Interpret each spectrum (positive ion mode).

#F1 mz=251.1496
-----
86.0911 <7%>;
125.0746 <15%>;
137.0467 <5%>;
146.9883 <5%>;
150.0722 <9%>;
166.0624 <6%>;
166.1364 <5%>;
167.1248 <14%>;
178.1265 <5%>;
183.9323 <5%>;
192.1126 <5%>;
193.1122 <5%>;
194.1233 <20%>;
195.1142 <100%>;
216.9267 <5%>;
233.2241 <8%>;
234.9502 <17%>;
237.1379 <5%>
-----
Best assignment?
Likely formula C12H18N4O2 ([M+H]+, ion C12H19N4O2+). Class: Carboxylic acids and derivatives. This scan alone may not settle the call. Eluted at 0.7 min.
Structure candidates for C12H18N4O2 [M+H]+, most likely first: Cyclo(histidyl-leucyl), CC(C)CC1NC(=O)C(Cc2cnc[nH]2)NC1=O: 30% | none of these: 70%
Peak assignments: 137.0467 = C5H5N4O+ | 166.0624 = C7H8N3O2+ (loss of C5H11N) | 192.1126 = C10H14N3O+ (loss of C2H5NO) | 195.1142 = C10H15N2O2+ (loss of C2H4N2)

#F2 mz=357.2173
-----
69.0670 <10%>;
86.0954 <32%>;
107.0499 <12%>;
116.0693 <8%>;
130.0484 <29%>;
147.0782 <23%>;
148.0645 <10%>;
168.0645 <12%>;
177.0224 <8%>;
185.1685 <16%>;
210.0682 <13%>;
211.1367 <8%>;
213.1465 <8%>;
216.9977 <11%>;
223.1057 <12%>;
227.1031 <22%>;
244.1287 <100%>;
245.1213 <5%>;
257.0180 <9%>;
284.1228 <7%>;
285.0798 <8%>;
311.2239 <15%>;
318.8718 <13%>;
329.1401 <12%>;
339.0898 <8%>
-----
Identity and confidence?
Likely formula C16H28N4O5 ([M+H]+, ion C16H29N4O5+). This scan alone may not settle the call. Eluted at 1.6 min.
Structure candidates for C16H28N4O5 [M+H]+, most likely first: Ile-Pro-Gln, CCC(C)C(N)C(=O)N1CCCC1C(=O)NC(CCC(N)=O)C(=O)O: 10% | Leu-Pro-Gln, CC(C)CC(N)C(=O)N1CCCC1C(=O)NC(CCC(N)=O)C(=O)O: 7% | none of these: 83%
Peak assignments: 86.0954 = C5H12N+ | 107.0499 = C7H7O+ | 168.0645 = C8H10NO3+ | 227.1031 = C10H15N2O4+ | 244.1287 = C10H18N3O4+ | 284.1228 = C12H18N3O5+ (loss of C4H11N)

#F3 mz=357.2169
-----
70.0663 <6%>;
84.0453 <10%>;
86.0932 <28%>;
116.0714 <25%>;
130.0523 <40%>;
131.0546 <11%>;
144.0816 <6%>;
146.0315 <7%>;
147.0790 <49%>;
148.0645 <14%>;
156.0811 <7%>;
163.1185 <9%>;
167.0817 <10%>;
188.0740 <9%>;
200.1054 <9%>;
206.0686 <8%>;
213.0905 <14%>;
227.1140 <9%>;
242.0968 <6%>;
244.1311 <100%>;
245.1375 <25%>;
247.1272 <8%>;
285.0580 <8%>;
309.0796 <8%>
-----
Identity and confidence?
Likely formula C16H28N4O5 ([M+H]+, ion C16H29N4O5+). This scan alone may not settle the call. Eluted at 1.7 min.
Structure candidates for C16H28N4O5 [M+H]+, most likely first: Ile-Pro-Gln, CCC(C)C(N)C(=O)N1CCCC1C(=O)NC(CCC(N)=O)C(=O)O: 9% | Leu-Pro-Gln, CC(C)CC(N)C(=O)N1CCCC1C(=O)NC(CCC(N)=O)C(=O)O: 6% | none of these: 85%
Peak assignments: 70.0663 = C4H8N+ | 84.0453 = C4H6NO+ | 116.0714 = C5H10NO2+ | 144.0816 = C10H10N+ | 156.0811 = C11H10N+ | 163.1185 = C5H15N4O2+ | 167.0817 = C8H11N2O2+ | 200.1054 = C13H14NO+ | 213.0905 = C14H13O2+ | 227.1140 = C9H15N4O3+ | 247.1272 = C10H19N2O5+

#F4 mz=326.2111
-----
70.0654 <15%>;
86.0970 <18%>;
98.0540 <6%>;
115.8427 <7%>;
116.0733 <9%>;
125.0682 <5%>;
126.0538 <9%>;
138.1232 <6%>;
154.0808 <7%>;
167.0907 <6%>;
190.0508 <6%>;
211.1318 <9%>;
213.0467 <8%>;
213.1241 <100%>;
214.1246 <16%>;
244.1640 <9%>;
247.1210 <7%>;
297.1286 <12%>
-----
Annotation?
Ion formula probably C16H28N3O4+. This scan alone may not settle the call. Eluted at 1.7 min.
Structure candidates for C16H27N3O4 [M+H]+, most likely first: Ile-Pro-Pro, CCC(C)C(N)C(=O)N1CCCC1C(=O)N1CCCC1C(=O)O: 18% | Leu-Pro-Pro, CC(C)CC(N)C(=O)N1CCCC1C(=O)N1CCCC1C(=O)O: 16% | none of these: 66%
Peak assignments: 70.0654 = C4H8N+ | 86.0970 = C5H12N+ | 126.0538 = C6H8NO2+ | 154.0808 = C3H12N3O4+ | 211.1318 = C12H19O3+ | 213.1241 = C10H17N2O3+ | 244.1640 = C11H22N3O3+ (loss of C5H6O)

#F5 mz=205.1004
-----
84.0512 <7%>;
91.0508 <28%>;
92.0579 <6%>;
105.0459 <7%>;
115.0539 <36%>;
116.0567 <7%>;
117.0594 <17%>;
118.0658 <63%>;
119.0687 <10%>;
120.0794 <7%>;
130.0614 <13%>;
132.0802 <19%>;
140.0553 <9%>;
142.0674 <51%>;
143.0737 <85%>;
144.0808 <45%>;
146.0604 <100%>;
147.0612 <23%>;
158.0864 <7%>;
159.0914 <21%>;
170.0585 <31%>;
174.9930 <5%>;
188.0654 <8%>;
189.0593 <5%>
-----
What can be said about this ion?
Likely Tryptophan, NC(Cc1c[nH]c2ccccc12)C(=O)O (C11H12N2O2, [M+H]+). Eluted at 1.7 min.
Structure candidates for C11H12N2O2 [M+H]+, most likely first: Tryptophan, NC(Cc1c[nH]c2ccccc12)C(=O)O: 71% | none of these: 29%
Peak assignments: 91.0508 = C2H7N2O2+ | 105.0459 = C6H5N2+ | 115.0539 = C9H7+ (loss of C2H6N2O2) | 118.0658 = C8H8N+ (loss of C3H5NO2) | 120.0794 = C8H10N+ (loss of C3H3NO2) | 132.0802 = C9H10N+ (loss of C2H3NO2) | 144.0808 = C10H10N+ (loss of CH3NO2) | 146.0604 = C9H8NO+ (loss of C2H5NO) | 159.0914 = C10H11N2+ tryptophan immonium | 170.0585 = C11H8NO+ (loss of H2O + NH3)

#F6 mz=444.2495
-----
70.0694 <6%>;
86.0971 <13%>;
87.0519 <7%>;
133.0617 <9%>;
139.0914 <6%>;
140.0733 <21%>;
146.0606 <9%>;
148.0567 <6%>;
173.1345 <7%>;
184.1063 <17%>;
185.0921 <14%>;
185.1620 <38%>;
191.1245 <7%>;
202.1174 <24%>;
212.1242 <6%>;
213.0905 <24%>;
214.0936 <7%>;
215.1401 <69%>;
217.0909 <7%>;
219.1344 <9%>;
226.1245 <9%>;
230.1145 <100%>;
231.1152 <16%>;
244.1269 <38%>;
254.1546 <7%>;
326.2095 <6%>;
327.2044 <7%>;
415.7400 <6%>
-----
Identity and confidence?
Likely formula C19H33N5O7 ([M+H]+, ion C19H34N5O7+). Eluted at 1.7 min.
Structure candidates for C19H33N5O7 [M+H]+, most likely first: CC(C)C(NC(=O)C1CCCN1C(=O)C(NC(=O)C(N)CCC(N)=O)C(C)O)C(=O)O (in silico): 14% | CC(C)C(NC(=O)C1CCCN1C(=O)C(CCC(N)=O)NC(=O)C(N)C(C)O)C(=O)O (in silico): 3% | none of these: 83%
Peak assignments: 86.0971 = C5H12N+ | 133.0617 = C4H9N2O3+ | 146.0606 = C9H8NO+ | 173.1345 = C13H17+ | 184.1063 = C8H14N3O2+ | 185.0921 = C8H13N2O3+ | 202.1174 = C8H16N3O3+ | 212.1242 = C6H18N3O5+ | 213.0905 = C14H13O2+ | 215.1401 = C10H19N2O3+ | 217.0909 = C7H13N4O4+ | 219.1344 = C9H19N2O4+ | 226.1245 = C15H16NO+ | 230.1145 = C9H16N3O4+ | 254.1546 = C17H20NO+ | 326.2095 = C16H28N3O4+ | 327.2044 = C15H27N4O4+

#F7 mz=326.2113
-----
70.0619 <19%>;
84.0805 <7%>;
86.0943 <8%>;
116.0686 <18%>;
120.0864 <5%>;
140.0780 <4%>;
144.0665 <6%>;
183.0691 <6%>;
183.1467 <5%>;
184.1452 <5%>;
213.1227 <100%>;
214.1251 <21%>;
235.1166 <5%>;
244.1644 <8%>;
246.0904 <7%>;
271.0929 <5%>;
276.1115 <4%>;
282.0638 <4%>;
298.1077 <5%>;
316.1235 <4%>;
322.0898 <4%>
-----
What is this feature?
Likely formula C16H27N3O4 ([M+H]+, ion C16H28N3O4+). This scan alone may not settle the call. Eluted at 1.8 min.
Structure candidates for C16H27N3O4 [M+H]+, most likely first: Ile-Pro-Pro, CCC(C)C(N)C(=O)N1CCCC1C(=O)N1CCCC1C(=O)O: 24% | Leu-Pro-Pro, CC(C)CC(N)C(=O)N1CCCC1C(=O)N1CCCC1C(=O)O: 21% | none of these: 55%
Peak assignments: 84.0805 = C5H10N+ | 144.0665 = C6H10NO3+ | 184.1452 = C9H18N3O+ | 213.1227 = C10H17N2O3+ | 244.1644 = C11H22N3O3+ (loss of C5H6O)

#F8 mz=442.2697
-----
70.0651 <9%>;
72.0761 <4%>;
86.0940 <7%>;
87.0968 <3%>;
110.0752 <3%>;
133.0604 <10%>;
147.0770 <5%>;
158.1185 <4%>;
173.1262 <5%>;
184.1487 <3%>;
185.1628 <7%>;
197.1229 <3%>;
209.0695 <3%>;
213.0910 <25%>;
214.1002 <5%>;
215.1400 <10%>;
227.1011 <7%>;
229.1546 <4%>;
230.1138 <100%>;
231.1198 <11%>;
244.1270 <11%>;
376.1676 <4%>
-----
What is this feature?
Likely formula C20H35N5O6 ([M+H]+, ion C20H36N5O6+). Eluted at 1.8 min.
Structure candidates for C20H35N5O6 [M+H]+, most likely first: CCC(C)C(N)C(=O)NC(C(=O)N1CCCC1C(=O)NC(CC(N)=O)C(=O)O)C(C)C (in silico): 6% | CC(C)CC(N)C(=O)NC(C(=O)N1CCCC1C(=O)NC(CC(N)=O)C(=O)O)C(C)C (in silico): 4% | none of these: 90%
Peak assignments: 70.0651 = C4H8N+ | 133.0604 = C4H9N2O3+ | 147.0770 = C5H11N2O3+ | 213.0910 = C14H13O2+ | 215.1400 = C10H19N2O3+ | 230.1138 = C9H16N3O4+

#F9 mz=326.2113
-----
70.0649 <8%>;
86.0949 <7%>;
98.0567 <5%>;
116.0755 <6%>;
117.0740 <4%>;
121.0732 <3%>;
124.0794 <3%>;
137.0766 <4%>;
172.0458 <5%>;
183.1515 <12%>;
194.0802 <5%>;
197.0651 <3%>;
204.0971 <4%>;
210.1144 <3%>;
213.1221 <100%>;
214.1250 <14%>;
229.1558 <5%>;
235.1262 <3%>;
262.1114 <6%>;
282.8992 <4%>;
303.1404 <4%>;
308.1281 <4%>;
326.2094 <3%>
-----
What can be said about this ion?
Likely formula C16H27N3O4 ([M+H]+, ion C16H28N3O4+). This scan alone may not settle the call. Eluted at 1.8 min.
Structure candidates for C16H27N3O4 [M+H]+, most likely first: Ile-Pro-Pro, CCC(C)C(N)C(=O)N1CCCC1C(=O)N1CCCC1C(=O)O: 24% | Leu-Pro-Pro, CC(C)CC(N)C(=O)N1CCCC1C(=O)N1CCCC1C(=O)O: 21% | none of these: 55%
Peak assignments: 70.0649 = C4H8N+ | 86.0949 = C5H12N+ | 194.0802 = C10H12NO3+ | 213.1221 = C10H17N2O3+ | 229.1558 = C11H21N2O3+ (loss of C5H7NO) | 326.2094 = C16H28N3O4+ precursor

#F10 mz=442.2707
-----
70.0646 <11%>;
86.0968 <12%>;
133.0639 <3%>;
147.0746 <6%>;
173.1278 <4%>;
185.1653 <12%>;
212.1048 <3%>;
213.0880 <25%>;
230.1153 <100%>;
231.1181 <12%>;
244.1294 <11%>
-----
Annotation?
Likely formula C20H35N5O6 ([M+H]+, ion C20H36N5O6+). Eluted at 1.8 min.
Structure candidates for C20H35N5O6 [M+H]+, most likely first: CCC(C)C(N)C(=O)NC(C(=O)N1CCCC1C(=O)NC(CC(N)=O)C(=O)O)C(C)C (in silico): 6% | CC(C)CC(N)C(=O)NC(C(=O)N1CCCC1C(=O)NC(CC(N)=O)C(=O)O)C(C)C (in silico): 4% | none of these: 90%
Peak assignments: 70.0646 = C4H8N+ | 86.0968 = C5H12N+ | 185.1653 = C10H21N2O+ | 213.0880 = C9H13N2O4+ | 244.1294 = C10H18N3O4+

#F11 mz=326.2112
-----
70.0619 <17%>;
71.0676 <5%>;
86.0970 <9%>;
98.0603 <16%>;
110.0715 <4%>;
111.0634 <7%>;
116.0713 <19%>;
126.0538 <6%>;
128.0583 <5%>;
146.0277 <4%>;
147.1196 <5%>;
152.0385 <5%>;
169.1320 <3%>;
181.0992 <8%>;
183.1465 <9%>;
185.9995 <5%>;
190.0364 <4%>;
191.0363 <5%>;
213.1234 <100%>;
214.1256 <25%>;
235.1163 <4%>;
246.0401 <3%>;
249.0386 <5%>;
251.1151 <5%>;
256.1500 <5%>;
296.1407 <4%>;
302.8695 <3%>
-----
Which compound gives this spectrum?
Ion formula probably C16H28N3O4+. This scan alone may not settle the call. Eluted at 1.8 min.
Structure candidates for C16H27N3O4 [M+H]+, most likely first: Ile-Pro-Pro, CCC(C)C(N)C(=O)N1CCCC1C(=O)N1CCCC1C(=O)O: 22% | Leu-Pro-Pro, CC(C)CC(N)C(=O)N1CCCC1C(=O)N1CCCC1C(=O)O: 21% | none of these: 57%
Peak assignments: 86.0970 = C5H12N+ | 98.0603 = C5H8NO+ | 110.0715 = C5H8N3+ | 116.0713 = C5H10NO2+ | 126.0538 = C6H8NO2+ | 213.1234 = C10H17N2O3+

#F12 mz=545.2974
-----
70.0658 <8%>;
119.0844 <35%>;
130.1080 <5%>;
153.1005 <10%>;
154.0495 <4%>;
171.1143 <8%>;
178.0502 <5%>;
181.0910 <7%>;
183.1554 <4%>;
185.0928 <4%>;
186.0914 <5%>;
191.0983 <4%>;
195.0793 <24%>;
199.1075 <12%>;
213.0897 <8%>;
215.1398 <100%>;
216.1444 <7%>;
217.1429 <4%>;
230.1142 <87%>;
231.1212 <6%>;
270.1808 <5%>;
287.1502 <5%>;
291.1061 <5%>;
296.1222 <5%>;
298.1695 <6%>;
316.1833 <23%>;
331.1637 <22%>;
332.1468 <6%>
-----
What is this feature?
Likely formula C23H40N6O9 ([M+H]+, ion C23H41N6O9+). Class: Carboxylic acids and derivatives. This scan alone may not settle the call. Eluted at 1.9 min.
Structure candidates for C23H40N6O9 [M+H]+, most likely first: CC(C)C(NC(=O)C1CCCN1C(=O)C(NC(=O)C(CCC(N)=O)NC(=O)C(N)C(C)O)C(C)O)C(=O)O (in silico): 19% | none of these: 81%
Peak assignments: 70.0658 = C4H8N+ | 119.0844 = C9H11+ | 154.0495 = C7H8NO3+ | 171.1143 = C8H15N2O2+ | 178.0502 = C9H8NO3+ | 181.0910 = C4H13N4O4+ | 185.0928 = C8H13N2O3+ | 186.0914 = C12H12NO+ | 195.0793 = C14H11O+ | 199.1075 = C9H15N2O3+ | 215.1398 = C10H19N2O3+ | 230.1142 = C9H16N3O4+ | 270.1808 = C13H24N3O3+ | 331.1637 = C13H23N4O6+ | 332.1468 = C13H22N3O7+

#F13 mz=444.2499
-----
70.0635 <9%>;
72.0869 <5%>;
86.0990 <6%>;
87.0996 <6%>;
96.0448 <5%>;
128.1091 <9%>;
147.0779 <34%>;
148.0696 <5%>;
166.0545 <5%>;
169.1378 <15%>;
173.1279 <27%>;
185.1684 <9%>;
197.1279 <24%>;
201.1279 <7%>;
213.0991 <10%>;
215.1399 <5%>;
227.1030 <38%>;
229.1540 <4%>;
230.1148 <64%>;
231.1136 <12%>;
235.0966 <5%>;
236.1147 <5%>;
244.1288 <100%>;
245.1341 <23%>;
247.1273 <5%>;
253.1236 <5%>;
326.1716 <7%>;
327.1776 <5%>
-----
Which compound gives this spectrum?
Likely formula C19H33N5O7 ([M+H]+, ion C19H34N5O7+). Eluted at 1.9 min.
Structure candidates for C19H33N5O7 [M+H]+, most likely first: CCC(C)C(NC(=O)C(N)CO)C(=O)N1CCCC1C(=O)NC(CCC(N)=O)C(=O)O (in silico): 9% | CC(C)CC(NC(=O)C(N)CO)C(=O)N1CCCC1C(=O)NC(CCC(N)=O)C(=O)O (in silico): 6% | none of these: 85%
Peak assignments: 70.0635 = C4H8N+ | 96.0448 = C5H6NO+ | 147.0779 = C5H11N2O3+ | 173.1279 = C8H17N2O2+ | 197.1279 = C10H17N2O2+ | 201.1279 = C14H17O+ | 215.1399 = C10H19N2O3+ | 227.1030 = C10H15N2O4+ | 229.1540 = C11H21N2O3+ | 231.1136 = C13H15N2O2+ | 244.1288 = C10H18N3O4+ | 247.1273 = C10H19N2O5+ | 326.1716 = C15H24N3O5+

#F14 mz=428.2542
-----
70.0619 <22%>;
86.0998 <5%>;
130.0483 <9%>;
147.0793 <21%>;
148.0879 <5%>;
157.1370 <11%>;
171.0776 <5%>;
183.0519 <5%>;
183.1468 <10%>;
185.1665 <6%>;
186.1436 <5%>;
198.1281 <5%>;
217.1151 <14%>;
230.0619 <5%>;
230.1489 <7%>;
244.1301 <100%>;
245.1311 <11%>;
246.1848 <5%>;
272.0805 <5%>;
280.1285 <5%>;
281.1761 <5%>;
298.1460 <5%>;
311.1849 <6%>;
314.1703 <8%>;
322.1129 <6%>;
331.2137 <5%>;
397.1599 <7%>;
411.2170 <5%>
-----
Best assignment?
Likely formula C19H33N5O6 ([M+H]+, ion C19H34N5O6+). This scan alone may not settle the call. Eluted at 1.9 min.
Structure candidates for C19H33N5O6 [M+H]+, most likely first: CCC(C)C(NC(=O)C(C)N)C(=O)N1CCCC1C(=O)NC(CCC(N)=O)C(=O)O (in silico): 11% | CC(C)CC(NC(=O)C(C)N)C(=O)N1CCCC1C(=O)NC(CCC(N)=O)C(=O)O (in silico): 7% | none of these: 82%
Peak assignments: 147.0793 = C10H11O+ | 148.0879 = C8H10N3+ | 171.0776 = C7H11N2O3+ | 183.0519 = C6H7N4O3+ | 185.1665 = C10H21N2O+ | 198.1281 = C14H16N+ | 230.1489 = C10H20N3O3+ | 244.1301 = C10H18N3O4+ | 246.1848 = C16H24NO+ | 280.1285 = C13H18N3O4+ | 314.1703 = C14H24N3O5+

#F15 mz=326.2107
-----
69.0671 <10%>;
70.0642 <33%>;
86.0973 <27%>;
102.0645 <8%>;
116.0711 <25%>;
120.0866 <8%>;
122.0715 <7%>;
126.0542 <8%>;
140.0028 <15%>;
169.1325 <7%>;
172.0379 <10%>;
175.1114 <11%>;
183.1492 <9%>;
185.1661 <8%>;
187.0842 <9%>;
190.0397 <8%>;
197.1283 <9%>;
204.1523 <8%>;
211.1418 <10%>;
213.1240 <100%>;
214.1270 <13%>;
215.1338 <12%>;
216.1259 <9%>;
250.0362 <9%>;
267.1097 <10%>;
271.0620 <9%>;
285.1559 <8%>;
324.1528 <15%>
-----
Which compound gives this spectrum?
Ion formula probably C16H28N3O4+. Eluted at 1.9 min.
Structure candidates for C16H27N3O4 [M+H]+, most likely first: Ile-Pro-Pro, CCC(C)C(N)C(=O)N1CCCC1C(=O)N1CCCC1C(=O)O: 34% | Leu-Pro-Pro, CC(C)CC(N)C(=O)N1CCCC1C(=O)N1CCCC1C(=O)O: 17% | none of these: 49%
Peak assignments: 70.0642 = C4H8N+ | 86.0973 = C5H12N+ | 102.0645 = C3H8N3O+ | 116.0711 = C5H10NO2+ | 122.0715 = C6H8N3+ | 126.0542 = C6H8NO2+ | 169.1325 = C9H17N2O+ | 172.0379 = C10H6NO2+ | 175.1114 = C12H15O+ | 183.1492 = C10H19N2O+ | 185.1661 = C10H21N2O+ | 197.1283 = C10H17N2O2+ | 211.1418 = C11H19N2O2+ | 213.1240 = C10H17N2O3+

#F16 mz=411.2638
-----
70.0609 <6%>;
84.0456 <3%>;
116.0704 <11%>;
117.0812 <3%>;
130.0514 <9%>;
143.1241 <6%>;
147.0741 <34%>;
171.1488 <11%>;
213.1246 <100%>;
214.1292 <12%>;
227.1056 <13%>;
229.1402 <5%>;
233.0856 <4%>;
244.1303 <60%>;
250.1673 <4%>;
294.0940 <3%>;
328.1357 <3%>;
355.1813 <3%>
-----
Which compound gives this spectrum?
[M+H]+ of C20H34N4O5; a weak lead is CC(C)C(N)C(=O)NC(C(=O)N1CCCC1C(=O)N1CCCC1C(=O)O)C(C)C or something close to it. This scan alone may not settle the call. Eluted at 1.9 min.
Structure candidates for C20H34N4O5 [M+H]+, most likely first: CC(C)C(N)C(=O)NC(C(=O)N1CCCC1C(=O)N1CCCC1C(=O)O)C(C)C: 52% | none of these: 48%
Peak assignments: 116.0704 = C5H10NO2+ | 130.0514 = C5H8NO3+ | 171.1488 = C9H19N2O+ | 213.1246 = C10H17N2O3+ | 244.1303 = C10H18N3O4+

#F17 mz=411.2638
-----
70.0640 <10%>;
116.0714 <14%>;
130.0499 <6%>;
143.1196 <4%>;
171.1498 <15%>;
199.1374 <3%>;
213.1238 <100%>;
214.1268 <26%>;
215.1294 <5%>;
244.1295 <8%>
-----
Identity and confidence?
[M+H]+ of C20H34N4O5; a weak lead is CC(C)C(N)C(=O)NC(C(=O)N1CCCC1C(=O)N1CCCC1C(=O)O)C(C)C or something close to it. Class: Polypeptides. Eluted at 2.0 min.
Structure candidates for C20H34N4O5 [M+H]+, most likely first: CC(C)C(N)C(=O)NC(C(=O)N1CCCC1C(=O)N1CCCC1C(=O)O)C(C)C: 67% | none of these: 33%
Peak assignments: 70.0640 = C4H8N+ | 116.0714 = C5H10NO2+ | 130.0499 = C5H8NO3+ | 171.1498 = C9H19N2O+ | 213.1238 = C10H17N2O3+ | 244.1295 = C10H18N3O4+

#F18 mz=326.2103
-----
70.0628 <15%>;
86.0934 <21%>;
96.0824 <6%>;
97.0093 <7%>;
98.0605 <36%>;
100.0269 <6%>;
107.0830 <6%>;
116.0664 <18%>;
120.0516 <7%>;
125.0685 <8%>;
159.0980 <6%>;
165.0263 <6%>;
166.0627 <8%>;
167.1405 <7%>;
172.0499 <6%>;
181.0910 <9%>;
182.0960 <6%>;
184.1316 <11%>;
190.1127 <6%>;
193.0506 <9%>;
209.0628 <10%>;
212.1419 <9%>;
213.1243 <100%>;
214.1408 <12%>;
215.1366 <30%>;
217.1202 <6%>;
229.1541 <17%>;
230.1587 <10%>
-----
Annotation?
Ion formula probably C16H28N3O4+. Eluted at 2.0 min.
Structure candidates for C16H27N3O4 [M+H]+, most likely first: Ile-Pro-Pro, CCC(C)C(N)C(=O)N1CCCC1C(=O)N1CCCC1C(=O)O: 39% | Leu-Pro-Pro, CC(C)CC(N)C(=O)N1CCCC1C(=O)N1CCCC1C(=O)O: 10% | none of these: 51%
Peak assignments: 96.0824 = C6H10N+ | 98.0605 = C5H8NO+ | 107.0830 = C3H11N2O2+ | 172.0499 = C9H6N3O+ | 182.0960 = C13H12N+ | 184.1316 = C10H18NO2+ | 212.1419 = C15H18N+ | 213.1243 = C10H17N2O3+ | 215.1366 = C10H19N2O3+ | 229.1541 = C11H21N2O3+ (loss of C5H7NO)

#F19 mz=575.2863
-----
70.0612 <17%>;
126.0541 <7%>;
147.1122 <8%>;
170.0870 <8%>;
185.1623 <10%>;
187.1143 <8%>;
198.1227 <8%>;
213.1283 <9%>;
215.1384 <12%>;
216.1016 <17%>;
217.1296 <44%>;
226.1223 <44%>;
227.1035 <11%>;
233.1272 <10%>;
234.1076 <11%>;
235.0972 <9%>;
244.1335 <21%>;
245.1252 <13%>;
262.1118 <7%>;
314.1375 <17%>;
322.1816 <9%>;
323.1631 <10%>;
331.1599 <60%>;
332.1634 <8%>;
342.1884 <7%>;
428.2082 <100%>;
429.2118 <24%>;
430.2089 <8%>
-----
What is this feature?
[M+H]+ of C27H38N6O8; a weak lead is NC(=O)CCC(NC(=O)C1CCCN1C(=O)C1CCCN1C(=O)C(N)Cc1ccccc1)C(=O)NC(CO)C(=O)O or something close to it. This scan alone may not settle the call. Eluted at 2.0 min.
Structure candidates for C27H38N6O8 [M+H]+, most likely first: NC(=O)CCC(NC(=O)C1CCCN1C(=O)C1CCCN1C(=O)C(N)Cc1ccccc1)C(=O)NC(CO)C(=O)O: 68% | none of these: 32%
Peak assignments: 126.0541 = C6H8NO2+ | 147.1122 = C6H15N2O2+ | 198.1227 = C9H16N3O2+ | 215.1384 = C10H19N2O3+ | 216.1016 = C13H14NO2+ | 217.1296 = C8H17N4O3+ | 226.1223 = C15H16NO+ | 233.1272 = C13H17N2O2+ | 234.1076 = C8H16N3O5+ | 244.1335 = C15H18NO2+ | 245.1252 = C9H17N4O4+ | 262.1118 = C8H16N5O5+ | 322.1816 = C21H24NO2+

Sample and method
Species: Pseudomonas aeruginosa
MS platform: microTOF LC
Preparation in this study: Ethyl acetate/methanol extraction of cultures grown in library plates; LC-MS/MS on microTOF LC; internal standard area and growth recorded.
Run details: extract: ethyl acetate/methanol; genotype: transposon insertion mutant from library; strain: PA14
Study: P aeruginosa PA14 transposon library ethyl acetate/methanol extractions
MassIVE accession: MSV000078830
